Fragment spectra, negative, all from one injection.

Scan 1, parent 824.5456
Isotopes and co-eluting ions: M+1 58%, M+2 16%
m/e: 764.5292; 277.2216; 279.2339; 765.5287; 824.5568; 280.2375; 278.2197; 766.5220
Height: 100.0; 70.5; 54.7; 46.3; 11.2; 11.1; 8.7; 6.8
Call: Composition C45H79NO10P-; not identified further. RT 3.8 min. Energy setting: 20.

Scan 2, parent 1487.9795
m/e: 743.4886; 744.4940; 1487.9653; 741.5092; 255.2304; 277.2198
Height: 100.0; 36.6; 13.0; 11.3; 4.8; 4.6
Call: Composition C80H145O20P2-; not identified further. Another ion of the same compound would help confirm this. Some main peaks are unassigned, so the spectrum may be mixed. RT 3.7 min. Energy setting: 20.

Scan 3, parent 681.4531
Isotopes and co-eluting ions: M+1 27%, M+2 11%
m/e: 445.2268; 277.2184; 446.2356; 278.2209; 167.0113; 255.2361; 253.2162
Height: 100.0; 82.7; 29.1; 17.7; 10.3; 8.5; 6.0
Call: Composition C38H66O8P-; not identified further. This scan alone may not settle the call. Some main peaks are unassigned, so the spectrum may be mixed. RT 3.7 min. Energy setting: 20.

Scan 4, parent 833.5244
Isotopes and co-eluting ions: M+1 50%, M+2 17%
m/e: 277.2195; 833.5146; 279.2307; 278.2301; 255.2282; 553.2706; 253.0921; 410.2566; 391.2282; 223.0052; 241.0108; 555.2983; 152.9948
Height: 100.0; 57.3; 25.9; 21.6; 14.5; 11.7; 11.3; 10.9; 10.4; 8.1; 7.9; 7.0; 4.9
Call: Likely the lipid PI 34:2 (C43H79O13P, [M-H]-). Estimated probability 0.85. RT 3.8 min. Energy setting: 20.
Peak formulas, by exact mass: m/z 152.9948 C3H6O5P-; m/z 241.0108 C6H10O8P-; m/z 253.0921 C9H17O8-; m/z 277.2195 C18H29O2-; m/z 279.2307 C18H31O2-; m/z 410.2566 C23H39O4P-•; m/z 833.5146 C43H78O13P- precursor

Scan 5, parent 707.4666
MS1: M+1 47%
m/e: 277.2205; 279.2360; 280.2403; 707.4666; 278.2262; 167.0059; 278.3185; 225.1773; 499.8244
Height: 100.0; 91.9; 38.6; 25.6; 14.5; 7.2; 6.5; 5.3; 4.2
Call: Composition C40H68O8P-; not identified further. This scan alone may not settle the call. Some main peaks are unassigned, so the spectrum may be mixed. RT 3.7 min. Energy setting: 20.

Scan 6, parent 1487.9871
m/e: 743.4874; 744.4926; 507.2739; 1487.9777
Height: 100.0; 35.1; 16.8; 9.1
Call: Best ion formula, uncertain: C80H145O20P2-. Another ion of the same compound would help confirm this. Some main peaks are unassigned, so the spectrum may be mixed. RT 3.7 min. Energy setting: 20.

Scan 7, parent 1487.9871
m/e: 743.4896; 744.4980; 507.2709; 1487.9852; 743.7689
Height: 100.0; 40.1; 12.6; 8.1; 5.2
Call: Composition C80H145O20P2-; not identified further. Another ion of the same compound would help confirm this. Some main peaks are unassigned, so the spectrum may be mixed. RT 3.7 min. Energy setting: 20.

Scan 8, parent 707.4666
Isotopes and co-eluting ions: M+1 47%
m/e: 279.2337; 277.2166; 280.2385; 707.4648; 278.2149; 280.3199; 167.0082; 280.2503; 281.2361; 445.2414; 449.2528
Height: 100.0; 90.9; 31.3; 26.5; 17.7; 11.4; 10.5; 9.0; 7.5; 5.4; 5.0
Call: Ion C40H68O8P-, likely [M-H]- of C40H69O8P; structure open. Likely class: Glycerophospholipids. This scan alone may not settle the call. Estimated probability 0.82. RT 3.7 min. Energy setting: 20.
Structure candidates for C40H69O8P [M-H]-, most likely first: CCC=CCC=CCC=CCCCCCCCC(=O)OC(COC(=O)CCCCCCCC=CCC=CCCCC)COP(=O)(O)OCC (25%); CCC=CCC=CCC=CCCCCCCCC(=O)OC(COC(=O)CCCCCCCC=CCC=CCCCCC)COP(=O)(O)OC (14%); none of these (61%)
Peak formulas, by exact mass: m/z 277.2166 C18H29O2-; m/z 279.2337 C18H31O2-; m/z 707.4648 C40H68O8P- precursor

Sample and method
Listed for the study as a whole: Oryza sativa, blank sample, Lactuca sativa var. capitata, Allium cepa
Acquired on: Waters Xevo G2 Q-Tof
Sample: growth med: soil (promix and vermiculite); tissue: leaf, stem; organism: Allium fistulosum
Dataset: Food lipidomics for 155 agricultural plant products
